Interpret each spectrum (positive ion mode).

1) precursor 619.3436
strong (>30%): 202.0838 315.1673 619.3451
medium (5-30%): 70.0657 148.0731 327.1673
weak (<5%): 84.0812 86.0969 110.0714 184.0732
[M+Na]+ of C33H48N4O6, probably Stercobilinogen, CCC1C(=O)NC(Cc2[nH]c(Cc3[nH]c(CC4NC(=O)C(C)C4CC)c(C)c3CCC(=O)O)c(CCC(=O)O)c2C)C1C. (p = 0.76). RT 2.7 min.
Possible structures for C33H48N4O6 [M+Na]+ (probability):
  Stercobilinogen, CCC1C(=O)NC(Cc2[nH]c(Cc3[nH]c(CC4NC(=O)C(C)C4CC)c(C)c3CCC(=O)O)c(CCC(=O)O)c2C)C1C 0.76
  other 0.24
Fragment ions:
  70.0657 C4H8N+ pyrrolinium (proline/pyrrolidine immonium)
  86.0969 C5H12N+
  148.0731 C7H11NNaO+
  202.0838 C10H13NNaO2+
  619.3451 precursor

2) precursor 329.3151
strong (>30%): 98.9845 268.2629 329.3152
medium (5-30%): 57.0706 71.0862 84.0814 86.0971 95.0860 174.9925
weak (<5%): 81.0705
Likely N,N-dimethyl-3-(tetradecanoylamino)propan-1-amine oxide, CCCCCCCCCCCCCC(=O)NCCC[N+](C)(C)[O-] or a close isomer (C19H40N2O2, [M+H]+). Likely class: Fatty Acyls. (p = 0.75). RT 2.8 min.
Possible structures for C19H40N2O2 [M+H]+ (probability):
  N,N-dimethyl-3-(tetradecanoylamino)propan-1-amine oxide, CCCCCCCCCCCCCC(=O)NCCC[N+](C)(C)[O-] 0.75
  other 0.25
Fragment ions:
  57.0706 C4H9+
  71.0862 C5H11+
  81.0705 C6H9+
  84.0814 C5H10N+
  86.0971 C5H12N+
  95.0860 C7H11+
  268.2629 C17H34NO+ (C2H7NO lost)
  329.3152 precursor

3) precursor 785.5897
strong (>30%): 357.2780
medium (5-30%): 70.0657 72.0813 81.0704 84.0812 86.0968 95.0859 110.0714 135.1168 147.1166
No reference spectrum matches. No confident formula. Small ions: 147.1166 C11H15+, 135.1168 C10H15+, 110.0714 C5H8N3+, 95.0859 C7H11+, 86.0968 C5H12N+, 84.0812 C5H10N+, 81.0704 C6H9+, 72.0813 C4H10N+, 70.0657 C4H8N+. Often a marker: 110.0714 (histidine immonium), 84.0812 (lysine or pipecolate immonium), 70.0657 (proline immonium); isomers are possible. RT 2.8 min.

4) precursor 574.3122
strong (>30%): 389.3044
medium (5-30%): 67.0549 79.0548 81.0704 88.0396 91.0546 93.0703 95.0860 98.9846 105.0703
Likely the lipid LPS 22:4 (C28H48NO9P, [M+H]+). (p = 0.84). RT 2.9 min.
Fragment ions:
  67.0549 C5H7+
  79.0548 C6H7+
  81.0704 C6H9+
  88.0396 C3H6NO2+
  91.0546 C7H7+
  93.0703 C7H9+
  95.0860 C7H11+
  98.9846 H4O4P+
  105.0703 C8H9+
  389.3044 C25H41O3+

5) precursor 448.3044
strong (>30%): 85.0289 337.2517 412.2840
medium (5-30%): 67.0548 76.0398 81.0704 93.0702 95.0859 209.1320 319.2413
Tentatively glycocholic acid, CC(CCC(=O)NCC(=O)O)C1CCC2C3C(O)CC4CC(O)CCC4(C)C3CC(O)C12C (C26H43NO6, [M+H-H2O]+). Likely class: Steroids and steroid derivatives. (p = 0.60). RT 2.9 min.
Possible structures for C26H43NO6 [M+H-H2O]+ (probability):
  glycocholic acid, CC(CCC(=O)NCC(=O)O)C1CCC2C3C(O)CC4CC(O)CCC4(C)C3CC(O)C12C 0.60
  CC(CCC(=O)NCC(=O)O)C1CCC2C3(O)CCC4CC(O)CCC4(C)C3CC(O)C12C 0.05
  other 0.35
Fragment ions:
  67.0548 C5H7+
  76.0398 C2H6NO2+
  81.0704 C6H9+
  85.0289 C4H5O2+
  93.0702 C7H9+
  95.0859 C7H11+
  209.1320 C16H17+
  319.2413 C24H31+
  412.2840 C26H38NO3+ (2 H2O lost)

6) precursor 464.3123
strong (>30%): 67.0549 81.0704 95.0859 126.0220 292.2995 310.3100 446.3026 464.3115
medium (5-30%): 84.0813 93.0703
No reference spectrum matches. Formula candidates: C25H42N3O5+ (score 0.08, explains 100%). Small ions: 95.0859 C7H11+, 93.0703 C7H9+, 84.0813 C5H10N+, 81.0704 C6H9+, 67.0549 C5H7+. Often a marker: 84.0813 (lysine or pipecolate immonium); isomers are possible. RT 3.0 min.

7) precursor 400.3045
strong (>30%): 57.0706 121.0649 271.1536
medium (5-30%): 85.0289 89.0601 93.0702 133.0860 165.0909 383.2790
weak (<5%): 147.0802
[M+NH4]+ of C22H38O5, probably Triton X-45(n=4), CC(C)(C)CC(C)(C)c1ccc(OCCOCCOCCOCCO)cc1. Likely class: Benzene and substituted derivatives. (p = 0.79). RT 3.0 min.
Possible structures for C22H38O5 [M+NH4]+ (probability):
  Triton X-45(n=4), CC(C)(C)CC(C)(C)c1ccc(OCCOCCOCCOCCO)cc1 0.79
  other 0.21
Fragment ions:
  57.0706 C4H9+ from *C(C)(C)C
  85.0289 C4H5O2+
  93.0702 C7H9+
  121.0649 C8H9O+
  147.0802 C10H11O+
  165.0909 C10H13O2+
  271.1536 C14H23O5+ from *c1ccc(OCCOCCOCCOCCO)cc1
  383.2790 C22H39O5+ (NH3 lost)

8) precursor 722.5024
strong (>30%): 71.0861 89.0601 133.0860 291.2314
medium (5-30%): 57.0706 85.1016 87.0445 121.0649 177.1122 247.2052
Tentatively CCCCCCCCCc1ccc(OCCOCCOCCOCCOCCOCCOCCOCCOCCOCCOCCO)cc1 or a related isomer (C37H68O12, [M+NH4]+). Likely class: Phenol ethers. (p = 0.52). RT 3.0 min.
Possible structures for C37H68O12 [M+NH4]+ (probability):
  CCCCCCCCCc1ccc(OCCOCCOCCOCCOCCOCCOCCOCCOCCOCCOCCO)cc1 0.37
  CCCCCCC(C)(C)c1ccc(OCCOCCOCCOCCOCCOCCOCCOCCOCCOCCOCCO)cc1 0.11
  CCC(C)CCC(CC)c1ccc(OCCOCCOCCOCCOCCOCCOCCOCCOCCOCCOCCO)cc1 0.06
  other 0.46
Fragment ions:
  57.0706 C4H9+
  71.0861 C5H11+
  85.1016 C6H13+
  87.0445 C4H7O2+
  89.0601 C4H9O2+
  121.0649 C8H9O+
  133.0860 C6H13O3+
  177.1122 C8H17O4+
  247.2052 C17H27O+
  291.2314 C19H31O2+

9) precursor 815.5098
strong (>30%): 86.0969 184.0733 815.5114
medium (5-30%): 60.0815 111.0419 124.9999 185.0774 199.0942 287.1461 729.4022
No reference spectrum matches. No confident formula. Small ions: 86.0969 C5H12N+, 60.0815 C3H10N+. RT 3.0 min.

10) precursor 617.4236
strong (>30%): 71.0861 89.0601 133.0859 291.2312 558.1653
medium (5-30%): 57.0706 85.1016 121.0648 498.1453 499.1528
[M+H]+ of C33H60O10, probably Nonoxynol-9, CCCCCCCCCc1ccc(OCCOCCOCCOCCOCCOCCOCCOCCOCCO)cc1. (p = 0.72). RT 3.0 min.
Possible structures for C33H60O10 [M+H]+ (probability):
  Nonoxynol-9, CCCCCCCCCc1ccc(OCCOCCOCCOCCOCCOCCOCCOCCOCCO)cc1 0.72
  CCC(C)CC(C)(CC)c1ccc(OCCOCCOCCOCCOCCOCCOCCOCCOCCO)cc1 0.04
  other 0.24
Fragment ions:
  57.0706 C4H9+ from *CCCC
  71.0861 C5H11+ from *CCCCC
  85.1016 C6H13+ from *CCCCCC
  89.0601 C4H9O2+ from *CCOCCO
  121.0648 C8H9O+
  133.0859 C6H13O3+ from *CCOCCOCCO
  291.2312 C19H31O2+ from *CCOCCOc1ccc(CCCCCCCCC)cc1

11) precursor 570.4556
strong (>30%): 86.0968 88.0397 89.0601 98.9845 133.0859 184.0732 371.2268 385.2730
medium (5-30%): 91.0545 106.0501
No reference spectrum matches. No confident formula. Small ions: 106.0501 C3H8NO3+, 91.0545 C7H7+, 89.0601 C4H9O2+, 88.0397 C3H6NO2+, 86.0968 C5H12N+. Often a marker: 91.0545 (benzyl or tropylium), 89.0601 (polyethylene glycol unit); isomers are possible. RT 3.1 min.

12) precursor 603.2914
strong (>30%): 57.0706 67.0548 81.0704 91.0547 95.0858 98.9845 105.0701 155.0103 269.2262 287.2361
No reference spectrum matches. No confident formula. Small ions: 105.0701 C8H9+, 95.0858 C7H11+, 91.0547 C7H7+, 81.0704 C6H9+, 67.0548 C5H7+, 57.0706 C4H9+. Often a marker: 91.0547 (benzyl or tropylium); isomers are possible. RT 3.2 min.

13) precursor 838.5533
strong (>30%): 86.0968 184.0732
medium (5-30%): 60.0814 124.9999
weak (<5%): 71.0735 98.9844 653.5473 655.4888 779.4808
Tentative composition C44H82NNaO10P+. Another ion of the same compound would help confirm this. (p = 0.63). RT 3.3 min.
Fragment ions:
  60.0814 C3H10N+
  86.0968 C5H12N+

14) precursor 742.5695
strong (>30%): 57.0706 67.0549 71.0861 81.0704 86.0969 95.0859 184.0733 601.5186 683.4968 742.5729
Likely the lipid PE O-35:0 (C40H82NO7P, [M+Na]+). Another ion of the same compound would help confirm this. (p = 0.74). RT 3.3 min.
Fragment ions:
  57.0706 C4H9+
  67.0549 C5H7+
  71.0861 C5H11+
  81.0704 C6H9+
  86.0969 C5H12N+
  95.0859 C7H11+
  742.5729 precursor

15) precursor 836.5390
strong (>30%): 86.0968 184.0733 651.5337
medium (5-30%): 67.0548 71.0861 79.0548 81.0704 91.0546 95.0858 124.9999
C46H79NO10P+; most likely C46H78NO10P as [M+H]+. No structure assigned. A better scan would help confirm this. (p = 0.74). RT 3.4 min.
Fragment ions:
  67.0548 C5H7+
  71.0861 C5H11+
  79.0548 C6H7+
  81.0704 C6H9+
  86.0968 C5H12N+
  91.0546 C7H7+
  95.0858 C7H11+
  124.9999 C2H6O4P+
  184.0733 C5H15NO4P+

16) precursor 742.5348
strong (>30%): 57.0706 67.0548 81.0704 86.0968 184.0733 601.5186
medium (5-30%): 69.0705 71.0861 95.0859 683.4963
Tentative composition C41H77NO8P+. (p = 0.82). RT 3.4 min.
Fragment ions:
  57.0706 C4H9+
  67.0548 C5H7+
  69.0705 C5H9+
  71.0861 C5H11+
  81.0704 C6H9+
  86.0968 C5H12N+
  95.0859 C7H11+
  184.0733 C5H15NO4P+
  601.5186 C39H69O4+

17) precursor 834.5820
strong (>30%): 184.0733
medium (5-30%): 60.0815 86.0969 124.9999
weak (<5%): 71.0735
A weak lead: PC 36:2;O3, C44H84NO11P, [M+H]+. (p = 0.53). RT 3.4 min.
Fragment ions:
  60.0815 C3H10N+
  86.0969 C5H12N+
  124.9999 C2H6O4P+
  184.0733 C5H15NO4P+

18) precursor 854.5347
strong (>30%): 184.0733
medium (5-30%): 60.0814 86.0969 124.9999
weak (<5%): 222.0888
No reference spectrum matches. No confident formula. Small ions: 86.0969 C5H12N+, 60.0814 C3H10N+. RT 3.4 min.

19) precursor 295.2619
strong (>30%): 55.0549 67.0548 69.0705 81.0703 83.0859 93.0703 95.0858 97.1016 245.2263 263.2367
A weak lead: FA 18:1;O methyl ester, C19H36O3, [M+H-H2O]+. (p = 0.66). RT 3.5 min.
Fragment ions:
  55.0549 C4H7+
  67.0548 C5H7+
  69.0705 C5H9+
  81.0703 C6H9+
  83.0859 C6H11+
  93.0703 C7H9+
  95.0858 C7H11+
  97.1016 C7H13+
  245.2263 C18H29+ (CH6O2 lost)
  263.2367 C18H31O+ (CH4O lost)

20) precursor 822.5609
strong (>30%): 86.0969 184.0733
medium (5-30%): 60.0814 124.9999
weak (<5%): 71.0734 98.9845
Tentative composition C44H82NNaO9P+. Likely class: Glycerophospholipids. Another ion of the same compound would help confirm this. (p = 0.85). RT 3.5 min.
Fragment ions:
  60.0814 C3H10N+
  86.0969 C5H12N+

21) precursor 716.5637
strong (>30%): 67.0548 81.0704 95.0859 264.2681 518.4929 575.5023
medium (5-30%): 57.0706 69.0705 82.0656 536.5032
C40H78NO9+; most likely C40H77NO9 as [M+H]+. No structure assigned. Likely class: Sphingolipids. (p = 0.96). RT 3.7 min.
Fragment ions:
  57.0706 C4H9+
  67.0548 C5H7+
  69.0705 C5H9+
  81.0704 C6H9+
  82.0656 C5H8N+
  95.0859 C7H11+
  264.2681 C18H34N+
  518.4929 C34H64NO2+
  536.5032 C34H66NO3+
  575.5023 C37H67O4+

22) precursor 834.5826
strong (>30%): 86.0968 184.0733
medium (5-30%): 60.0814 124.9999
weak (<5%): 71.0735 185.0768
A weak lead: PC 36:2;O3, C44H84NO11P, [M+H]+. (p = 0.53). RT 3.8 min.
Fragment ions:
  60.0814 C3H10N+
  86.0968 C5H12N+
  124.9999 C2H6O4P+
  184.0733 C5H15NO4P+

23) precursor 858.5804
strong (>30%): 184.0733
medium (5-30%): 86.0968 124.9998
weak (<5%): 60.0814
Tentative composition C46H85NO11P+. Likely class: Glycerophospholipids. (p = 0.80). RT 3.8 min.
Fragment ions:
  60.0814 C3H10N+
  86.0968 C5H12N+
  124.9998 C2H6O4P+
  184.0733 C5H15NO4P+

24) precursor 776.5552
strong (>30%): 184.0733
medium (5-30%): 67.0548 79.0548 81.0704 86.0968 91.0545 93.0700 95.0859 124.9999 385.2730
Tentative composition C45H79NO7P+. Likely class: Glycerophospholipids. (p = 0.85). RT 3.9 min.
Fragment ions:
  67.0548 C5H7+
  79.0548 C6H7+
  81.0704 C6H9+
  86.0968 C5H12N+
  91.0545 C7H7+
  93.0700 C7H9+
  95.0859 C7H11+
  124.9999 C2H6O4P+
  184.0733 C5H15NO4P+

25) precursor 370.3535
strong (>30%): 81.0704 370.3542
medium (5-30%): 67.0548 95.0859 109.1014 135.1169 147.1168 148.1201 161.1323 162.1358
Composition C27H45+; not identified further. Likely class: Steroids and steroid derivatives. What was isolated is the M+1 isotope of that ion. (p = 0.98). RT 3.9 min.

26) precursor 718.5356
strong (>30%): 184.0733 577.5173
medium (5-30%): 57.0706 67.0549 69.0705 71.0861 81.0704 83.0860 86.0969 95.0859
Composition C39H77NO8P+; not identified further. Likely class: Glycerophospholipids. (p = 0.98). RT 4.0 min.
Fragment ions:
  57.0706 C4H9+
  67.0549 C5H7+
  69.0705 C5H9+
  71.0861 C5H11+
  81.0704 C6H9+
  83.0860 C6H11+
  86.0969 C5H12N+
  95.0859 C7H11+
  184.0733 C5H15NO4P+

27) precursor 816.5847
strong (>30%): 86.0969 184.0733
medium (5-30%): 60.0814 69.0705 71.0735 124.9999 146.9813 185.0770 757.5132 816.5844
Tentative composition C46H84NNaO7P+. Likely class: Glycerophospholipids. (p = 0.57). RT 4.5 min.
Fragment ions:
  60.0814 C3H10N+
  69.0705 C5H9+
  86.0969 C5H12N+
  146.9813 C2H5NaO4P+
  757.5132 C43H75NaO7P+ (C3H9N lost)
  816.5844 precursor

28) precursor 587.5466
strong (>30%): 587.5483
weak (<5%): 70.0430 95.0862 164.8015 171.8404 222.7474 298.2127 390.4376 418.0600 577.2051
Composition C36H72N2NaO2+; not identified further. Another ion of the same compound would help confirm this. RT 4.5 min.

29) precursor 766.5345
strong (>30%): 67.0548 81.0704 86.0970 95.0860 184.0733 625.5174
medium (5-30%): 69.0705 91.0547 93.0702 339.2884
Composition C43H77NO8P+; not identified further. Likely class: Glycerophospholipids. (p = 0.99). RT 4.7 min.
Fragment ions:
  67.0548 C5H7+
  69.0705 C5H9+
  81.0704 C6H9+
  86.0970 C5H12N+
  91.0547 C7H7+
  93.0702 C7H9+
  95.0860 C7H11+
  184.0733 C5H15NO4P+

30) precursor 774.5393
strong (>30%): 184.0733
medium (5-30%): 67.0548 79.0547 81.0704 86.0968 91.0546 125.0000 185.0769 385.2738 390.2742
Tentative composition C45H77NO7P+. A better scan would help confirm this. (p = 0.75). RT 4.8 min.
Fragment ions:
  67.0548 C5H7+
  79.0547 C6H7+
  81.0704 C6H9+
  86.0968 C5H12N+
  91.0546 C7H7+
  125.0000 C2H6O4P+
  184.0733 C5H15NO4P+

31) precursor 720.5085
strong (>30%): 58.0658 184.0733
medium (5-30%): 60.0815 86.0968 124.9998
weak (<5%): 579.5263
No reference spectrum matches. No confident formula. Small ions: 86.0968 C5H12N+, 60.0815 C3H10N+, 58.0658 C3H8N+. RT 4.9 min.

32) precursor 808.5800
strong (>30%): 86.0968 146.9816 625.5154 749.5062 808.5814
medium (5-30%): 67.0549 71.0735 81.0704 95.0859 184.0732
C44H84NNaO8P+; most likely C44H84NO8P as [M+Na]+. No structure assigned. Likely class: Glycerophospholipids. (p = 0.75). RT 4.9 min.
Fragment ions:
  67.0549 C5H7+
  81.0704 C6H9+
  86.0968 C5H12N+
  95.0859 C7H11+
  146.9816 C2H5NaO4P+
  808.5814 precursor

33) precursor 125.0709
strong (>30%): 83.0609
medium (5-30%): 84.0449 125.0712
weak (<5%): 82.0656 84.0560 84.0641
C6H9N2O+; most likely C6H8N2O as [M+H]+. No structure assigned. (p = 0.78). RT 5.2 min.
Fragment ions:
  82.0656 C5H8N+ (HNCO lost)
  83.0609 C4H7N2+ (C2H2O lost)
  84.0449 C4H6NO+ (C2H3N lost)
  125.0712 precursor

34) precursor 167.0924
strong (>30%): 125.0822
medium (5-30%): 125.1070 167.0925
Tentative composition C7H11N4O+. (p = 0.72). RT 5.2 min.
Possible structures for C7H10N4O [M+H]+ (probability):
  CC(=O)Nc1nc(C)nc(C)n1 (in silico) 0.07
  CC(=O)Nc1nnc(C)c(C)n1 (in silico) 0.05
  other 0.88
Fragment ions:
  125.0822 C5H9N4+ (C2H2O lost)
  167.0925 precursor

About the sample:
Source: Golden Syrian hamster
MS platform: Q Exactive Plus
This injection: health: infected with Leishmania donovani; material: gut; treatment: no antibiotics; method: C8 column, positive mode, Q Exactive Plus
Study: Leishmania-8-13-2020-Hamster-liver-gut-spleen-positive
